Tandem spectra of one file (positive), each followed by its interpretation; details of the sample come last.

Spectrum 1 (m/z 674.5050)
high: 117.091 [C6H13O2+] 175.133 [C9H19O3+] 233.175 [C12H25O4+]
mid: 80.948 102.128 416.850 262.260 487.143 404.246
[M+NH4]+ of C33H68O12, probably PPG (11), CC(O)COC(C)COC(C)COC(C)COC(C)COC(C)COC(C)COC(C)COC(C)COC(C)COC(C)CO. This scan alone may not settle the call. (p = 0.76). RT 167 s. CE 23.
Structure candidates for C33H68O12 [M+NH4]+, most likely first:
PPG (11), CC(O)COC(C)COC(C)COC(C)COC(C)COC(C)COC(C)COC(C)COC(C)COC(C)COC(C)CO: 76%
not listed: 24%

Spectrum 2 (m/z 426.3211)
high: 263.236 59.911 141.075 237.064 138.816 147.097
Tentatively cholic acid, CC(CCC(=O)O)C1CCC2C3C(O)CC4CC(O)CCC4(C)C3CC(O)C12C (C24H40O5, [M+NH4]+). Much of the strong signal is not assigned to this ion. RT 167 s. CE 23.

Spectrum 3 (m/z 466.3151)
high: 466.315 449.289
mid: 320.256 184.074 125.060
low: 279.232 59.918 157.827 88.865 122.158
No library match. No confident formula. Losses from the precursor: NH3 to 449.289. RT 168 s. CE 23.

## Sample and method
Source: Homo sapiens
Instrument: Thermo Orbitrap Exploris 240
Time: 72 hours post infection
Strain: HFF-hTERT fibroblasts
Treatment: mock infection
Material: cultured fibroblast cells
Sample metadata: sample source: Primary human fibroblast cells (HFF); infection status: Uninfected
Title: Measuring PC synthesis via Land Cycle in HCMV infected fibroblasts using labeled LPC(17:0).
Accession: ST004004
